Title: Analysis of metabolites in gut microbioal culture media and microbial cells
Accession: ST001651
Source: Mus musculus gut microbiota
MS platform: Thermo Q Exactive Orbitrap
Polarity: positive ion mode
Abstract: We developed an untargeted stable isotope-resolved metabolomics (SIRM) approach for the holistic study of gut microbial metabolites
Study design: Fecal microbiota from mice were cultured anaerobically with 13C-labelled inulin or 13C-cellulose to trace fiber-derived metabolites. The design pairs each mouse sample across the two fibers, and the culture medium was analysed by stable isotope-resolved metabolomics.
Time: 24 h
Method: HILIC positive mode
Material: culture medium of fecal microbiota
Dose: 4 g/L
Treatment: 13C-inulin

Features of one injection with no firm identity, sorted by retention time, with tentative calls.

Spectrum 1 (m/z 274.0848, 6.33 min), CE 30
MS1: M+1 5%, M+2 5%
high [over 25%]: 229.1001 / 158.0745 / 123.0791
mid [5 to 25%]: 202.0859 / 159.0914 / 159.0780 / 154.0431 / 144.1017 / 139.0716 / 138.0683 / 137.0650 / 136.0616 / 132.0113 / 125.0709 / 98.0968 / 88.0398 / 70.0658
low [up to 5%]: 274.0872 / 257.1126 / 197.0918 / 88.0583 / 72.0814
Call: By mass alone: 159.0914 C10H11N2+, 136.0616 C5H6N5+, 125.0709 C6H9N2O+, 98.0968 C6H12N+, 88.0398 C3H6NO2+, 70.0658 C4H8N+. No confident formula. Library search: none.

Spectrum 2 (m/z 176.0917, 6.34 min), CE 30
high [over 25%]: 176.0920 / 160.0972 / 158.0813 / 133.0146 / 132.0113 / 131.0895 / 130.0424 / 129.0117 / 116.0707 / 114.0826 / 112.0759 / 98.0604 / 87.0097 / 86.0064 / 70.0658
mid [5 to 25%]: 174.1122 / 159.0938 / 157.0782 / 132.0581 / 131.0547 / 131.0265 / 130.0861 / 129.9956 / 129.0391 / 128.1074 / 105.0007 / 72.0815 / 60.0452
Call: Likely formula C7H13NO4 ([M+H]+, ion C7H14NO4+). The spectrum may be mixed.

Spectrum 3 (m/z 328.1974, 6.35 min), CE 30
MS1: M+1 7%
high [over 25%]: 328.1974 [precursor] / 225.1707 [C11H21N4O+] / 197.0919 [C9H13N2O3+] / 187.1075 [C8H15N2O3+] / 175.1188 [C6H15N4O2+] / 154.0861 [C8H12NO2+] / 126.0914 [C7H12NO+] / 116.0707 [C5H10NO2+] / 72.0815 [C4H10N+] / 70.0658 [C4H8N+]
mid [5 to 25%]: 326.1821 / 311.1711 [C14H23N4O4+] / 282.1224 / 258.1446 [C11H20N3O4+] / 240.1337 [C11H18N3O3+] / 238.1183 [C11H16N3O3+] / 214.1547 [C10H20N3O2+] / 212.1391 [C10H18N3O2+] / 196.1078 [C9H14N3O2+] / 195.1125 [C10H15N2O2+] / 194.1286 [C10H16N3O+] / 184.1077 [C8H14N3O2+] / 140.0818 [C6H10N3O+] / 133.0608 [C4H9N2O3+] / 118.0864 [C5H12NO2+] / 115.0868 [C5H11N2O+] / 114.1029 [C5H12N3+] / 84.0813 [C5H10N+]
Call: Best ion formula, uncertain: C14H26N5O4+.

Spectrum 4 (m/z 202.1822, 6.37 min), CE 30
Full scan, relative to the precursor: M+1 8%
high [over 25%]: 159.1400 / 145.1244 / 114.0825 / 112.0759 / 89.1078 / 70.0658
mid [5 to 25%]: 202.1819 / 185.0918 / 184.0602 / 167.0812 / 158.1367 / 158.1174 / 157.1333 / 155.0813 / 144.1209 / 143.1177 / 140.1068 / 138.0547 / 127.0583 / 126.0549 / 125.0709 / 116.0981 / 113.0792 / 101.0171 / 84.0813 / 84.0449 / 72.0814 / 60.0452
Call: By mass alone: 84.0813 C5H10N+, 72.0814 C4H10N+, 70.0658 C4H8N+. Often a marker: 84.0813 (lysine or pipecolate immonium), 70.0658 (proline immonium); isomers are possible. No confident formula. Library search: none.

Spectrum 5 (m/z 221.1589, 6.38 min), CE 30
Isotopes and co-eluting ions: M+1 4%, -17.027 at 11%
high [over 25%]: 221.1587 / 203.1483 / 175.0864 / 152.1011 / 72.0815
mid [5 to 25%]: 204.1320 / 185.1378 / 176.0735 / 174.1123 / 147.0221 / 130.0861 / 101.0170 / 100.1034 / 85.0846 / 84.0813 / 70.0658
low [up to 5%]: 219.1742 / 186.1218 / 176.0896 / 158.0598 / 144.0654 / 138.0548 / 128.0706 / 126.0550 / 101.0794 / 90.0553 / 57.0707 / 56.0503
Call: Losses from the precursor: NH3 to 204.1320, H2O to 203.1483, 2 H2O to 185.1378. By mass alone: 130.0861 C6H12NO2+. No confident formula. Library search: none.

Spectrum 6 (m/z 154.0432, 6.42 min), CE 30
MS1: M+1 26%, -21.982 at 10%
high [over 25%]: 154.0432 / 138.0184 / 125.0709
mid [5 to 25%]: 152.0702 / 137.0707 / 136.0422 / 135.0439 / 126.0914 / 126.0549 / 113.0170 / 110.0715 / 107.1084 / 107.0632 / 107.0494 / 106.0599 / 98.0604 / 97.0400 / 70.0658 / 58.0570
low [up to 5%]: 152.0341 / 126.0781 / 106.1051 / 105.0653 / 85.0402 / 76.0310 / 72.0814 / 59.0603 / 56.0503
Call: By mass alone: 107.0494 C7H7O+. No confident formula. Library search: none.

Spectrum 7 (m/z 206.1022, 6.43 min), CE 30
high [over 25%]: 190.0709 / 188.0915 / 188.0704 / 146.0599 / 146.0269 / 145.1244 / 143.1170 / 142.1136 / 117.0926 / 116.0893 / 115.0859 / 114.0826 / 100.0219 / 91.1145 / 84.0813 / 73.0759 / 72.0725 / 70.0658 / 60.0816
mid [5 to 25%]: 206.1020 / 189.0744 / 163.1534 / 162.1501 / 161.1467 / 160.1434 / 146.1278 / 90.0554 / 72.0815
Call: Best ion formula, uncertain: C8H16NO5+. Much of the strong signal is not assigned to this ion. The spectrum may be mixed.

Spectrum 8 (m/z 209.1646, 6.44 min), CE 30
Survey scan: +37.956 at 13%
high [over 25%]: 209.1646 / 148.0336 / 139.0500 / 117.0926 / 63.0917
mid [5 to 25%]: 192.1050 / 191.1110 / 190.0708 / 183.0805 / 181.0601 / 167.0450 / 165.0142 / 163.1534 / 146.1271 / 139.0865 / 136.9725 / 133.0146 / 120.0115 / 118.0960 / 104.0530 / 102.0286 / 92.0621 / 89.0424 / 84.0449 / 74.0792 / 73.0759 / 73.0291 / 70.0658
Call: By mass alone: 139.0865 C7H11N2O+, 84.0449 C4H6NO+, 73.0759 C3H9N2+, 70.0658 C4H8N+. Often a marker: 84.0449 (glutamate or glutamine fragment), 70.0658 (proline immonium); isomers are possible. No confident formula. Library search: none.

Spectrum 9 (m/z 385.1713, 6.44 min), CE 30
high [over 25%]: 199.0711 [C8H11N2O4+] / 180.1017 [C10H14NO2+] / 116.0708 [C5H10NO2+]
mid [5 to 25%]: 303.1699 / 245.0136 / 218.0986 / 207.1060 / 184.9632 / 181.1050 / 169.1334 [C9H17N2O+] / 152.9911 / 124.0757 [C7H10NO+] / 120.0115 / 86.0969 [C5H12N+] / 72.0815 [C4H10N+] / 70.0658 [C4H8N+]
low [up to 5%]: 270.1081 / 242.1132 [C10H16N3O4+] / 200.0749 / 193.1331 [C11H17N2O+] / 140.0705 / 129.1024 / 122.0714 [C6H8N3+] / 118.0864 [C5H12NO2+] / 117.0741 / 106.0686 / 88.0398 / 84.0813 [C5H10N+]
Call: Best ion formula, uncertain: C16H25N4O7+. The spectrum may be mixed.

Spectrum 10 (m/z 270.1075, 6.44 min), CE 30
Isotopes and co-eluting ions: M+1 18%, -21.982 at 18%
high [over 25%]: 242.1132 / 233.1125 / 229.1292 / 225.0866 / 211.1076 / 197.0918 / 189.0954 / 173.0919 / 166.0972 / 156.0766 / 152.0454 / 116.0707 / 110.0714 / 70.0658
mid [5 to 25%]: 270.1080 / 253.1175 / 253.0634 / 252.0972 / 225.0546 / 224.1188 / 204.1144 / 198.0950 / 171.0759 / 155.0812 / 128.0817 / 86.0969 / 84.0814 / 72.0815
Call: Losses from the precursor: H2O to 252.0972, CO to 242.1132, CH3NO to 225.0866. Tentative formulas, best first: C11H16N3O5+, score 0.71. If right, neutral C11H15N3O5, [M+H]+. If C11H16N3O5+: peaks explained: 242.1132 C10H16N3O4+, 225.0866 C10H13N2O4+, 211.1076 C10H15N2O3+, 197.0918 C9H13N2O3+, 173.0919 C7H13N2O3+, 171.0759 C7H11N2O3+, 166.0972 C8H12N3O+, 156.0766 C6H10N3O2+, 155.0812 C7H11N2O2+, 152.0454 C6H6N3O2+, 128.0817 C5H10N3O+, 116.0707 C5H10NO2+, 110.0714 C5H8N3+, 86.0969 C5H12N+, 84.0814 C5H10N+, 72.0815 C4H10N+, 70.0658 C4H8N+. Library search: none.

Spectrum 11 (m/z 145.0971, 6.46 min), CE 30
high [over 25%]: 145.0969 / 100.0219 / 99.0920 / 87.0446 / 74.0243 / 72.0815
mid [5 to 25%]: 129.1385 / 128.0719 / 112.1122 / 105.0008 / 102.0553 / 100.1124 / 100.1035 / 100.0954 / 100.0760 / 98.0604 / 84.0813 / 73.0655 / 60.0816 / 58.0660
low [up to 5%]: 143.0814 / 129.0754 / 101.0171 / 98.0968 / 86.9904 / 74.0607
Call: Losses from the precursor: CH2O2 to 99.0920. By mass alone: 102.0553 C4H8NO2+, 100.0760 C5H10NO+, 99.0920 C5H11N2+, 98.0604 C5H8NO+, 87.0446 C4H7O2+, 84.0813 C5H10N+, 74.0243 C2H4NO2+, 73.0655 C4H9O+, 72.0815 C4H10N+. No confident formula. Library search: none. The spectrum may be mixed.

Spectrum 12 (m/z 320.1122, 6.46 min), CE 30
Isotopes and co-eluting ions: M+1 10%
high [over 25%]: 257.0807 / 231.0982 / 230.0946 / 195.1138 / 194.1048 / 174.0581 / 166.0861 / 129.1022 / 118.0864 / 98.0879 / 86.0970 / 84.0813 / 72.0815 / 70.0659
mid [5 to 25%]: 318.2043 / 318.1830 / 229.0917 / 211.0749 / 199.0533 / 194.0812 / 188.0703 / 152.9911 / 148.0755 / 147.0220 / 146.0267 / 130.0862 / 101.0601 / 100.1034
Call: Losses from the precursor: C5H8O4 to 188.0703. By mass alone: 130.0862 C6H12NO2+, 129.1022 C6H13N2O+, 118.0864 C5H12NO2+, 101.0601 C5H9O2+, 86.0970 C5H12N+, 84.0813 C5H10N+, 72.0815 C4H10N+, 70.0659 C4H8N+. Often a marker: 86.0970 (leucine or isoleucine immonium), 84.0813 (lysine or pipecolate immonium), 70.0659 (proline immonium); isomers are possible. No confident formula. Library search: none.

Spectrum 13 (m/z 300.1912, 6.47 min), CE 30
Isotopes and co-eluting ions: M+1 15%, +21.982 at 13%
high [over 25%]: 255.0647 / 154.0861 [C8H12NO2+] / 126.0913 [C7H12NO+]
mid [5 to 25%]: 257.0804 / 256.0721 / 212.0947 / 211.0750 / 168.1121 / 157.0969 [C7H13N2O2+] / 155.0893 / 119.0718 / 116.0707 [C5H10NO2+] / 84.0813 [C5H10N+] / 72.0814 [C4H10N+] / 70.0658 [C4H8N+]
low [up to 5%]: 209.0596 / 195.0759 / 185.0918 / 167.1087 / 153.0655 / 127.0945 / 86.0969 [C5H12N+]
Call: Best ion formula, uncertain: C14H26N3O4+.

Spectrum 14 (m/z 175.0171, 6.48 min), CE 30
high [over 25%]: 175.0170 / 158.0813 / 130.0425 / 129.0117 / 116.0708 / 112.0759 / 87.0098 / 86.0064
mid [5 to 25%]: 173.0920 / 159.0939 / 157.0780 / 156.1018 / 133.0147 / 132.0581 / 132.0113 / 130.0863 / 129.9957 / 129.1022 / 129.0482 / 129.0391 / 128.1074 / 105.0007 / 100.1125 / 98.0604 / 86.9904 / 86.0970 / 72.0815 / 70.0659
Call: Best ion formula, uncertain: C5H7N2O3S+.

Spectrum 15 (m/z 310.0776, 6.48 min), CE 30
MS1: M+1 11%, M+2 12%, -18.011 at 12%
high [over 25%]: 264.0720 [C10H18NO3S2+] / 204.0686 [C8H14NO3S+] / 72.0815 [C4H10N+]
mid [5 to 25%]: 291.1725 / 263.0929 / 246.0614 [C10H16NO2S2+] / 226.0199 [C6H12NO4S2+] / 218.0992 / 218.0664 [C9H16NOS2+] / 213.1231 / 181.0756 / 165.0036 [C5H9O2S2+] / 162.0218 [C5H8NO3S+] / 160.0790 [C7H14NOS+] / 158.0634 [C7H12NOS+] / 146.9932 [C5H7OS2+] / 127.0992 / 126.0914 [C7H12NO+] / 126.0551 [C6H8NO2+] / 120.9777 [C3H5OS2+] / 119.0720 / 118.0864 [C5H12NO2+] / 116.0709 [C5H10NO2+] / 109.0017 / 98.0966 [C6H12N+] / 86.0969 [C5H12N+] / 84.0813 [C5H10N+] / 70.0658 [C4H8N+]
Call: Best ion formula, uncertain: C11H20NO5S2+.

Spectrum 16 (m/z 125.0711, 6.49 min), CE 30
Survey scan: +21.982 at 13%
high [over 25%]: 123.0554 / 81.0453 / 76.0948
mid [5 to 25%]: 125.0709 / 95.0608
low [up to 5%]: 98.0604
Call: Best ion formula, uncertain: C6H9N2O+. Possibly formed in the source. Much of the strong signal is not assigned to this ion.

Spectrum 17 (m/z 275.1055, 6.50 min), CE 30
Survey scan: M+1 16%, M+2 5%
high [over 25%]: 229.1002 [C10H17N2O2S+] / 158.0745 / 144.1017 [C7H14NO2+] / 132.0113 [C4H6NO2S+] / 88.0398 [C3H6NO2+]
mid [5 to 25%]: 275.1053 [precursor] / 230.1039 / 202.0859 / 160.0704 / 160.0299 / 159.0777 / 146.1084 / 145.1051 / 125.0709 [C6H9N2O+] / 123.0791 / 116.1071 [C6H14NO+] / 98.0968 [C6H12N+] / 86.0064 [C3H4NS+] / 72.0815 [C4H10N+] / 70.0658 [C4H8N+]
low [up to 5%]: 257.1126 / 174.0871 / 133.0146 / 130.0863 [C6H12NO2+] / 116.0707 / 100.0218 / 99.0920 / 88.0583
Call: Best ion formula, uncertain: C11H19N2O4S+. This ion alone may not settle the call.

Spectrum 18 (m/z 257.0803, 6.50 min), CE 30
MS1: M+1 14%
high [over 25%]: 211.0751 [C14H11O2+]
mid [5 to 25%]: 212.0784 / 70.0659
low [up to 5%]: 213.1231 / 211.1438 / 125.0710 / 121.0648 / 115.0867 / 84.0813
Call: Best ion formula, uncertain: C15H13O4+. The call may need more than this one scan.

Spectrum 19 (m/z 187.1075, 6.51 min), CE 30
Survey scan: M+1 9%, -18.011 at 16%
high [over 25%]: 187.1076 [precursor] / 146.0599 / 116.0708 [C5H10NO2+] / 70.0659 [C4H8N+]
mid [5 to 25%]: 170.0597 / 147.0220 / 146.0810 [C6H12NO3+] / 144.0807 / 143.0450 [C5H7N2O3+] / 142.0862 [C7H12NO2+] / 141.1021 [C7H13N2O+] / 130.0862 [C6H12NO2+] / 128.0706 [C6H10NO2+] / 118.0653 / 115.0504 [C4H7N2O2+] / 84.0813 [C5H10N+]
low [up to 5%]: 185.0919 / 170.0811 / 117.0740 / 112.0759 / 101.0171 / 100.0761 [C5H10NO+] / 72.0815
Call: Likely formula C8H14N2O3 ([M+H]+, ion C8H15N2O3+). Likely class: Carboxylic acids and derivatives.
Structure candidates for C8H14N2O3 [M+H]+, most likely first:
0.17 Alanyl-proline, CC(N)C(=O)N1CCCC1C(=O)O
0.83 something else
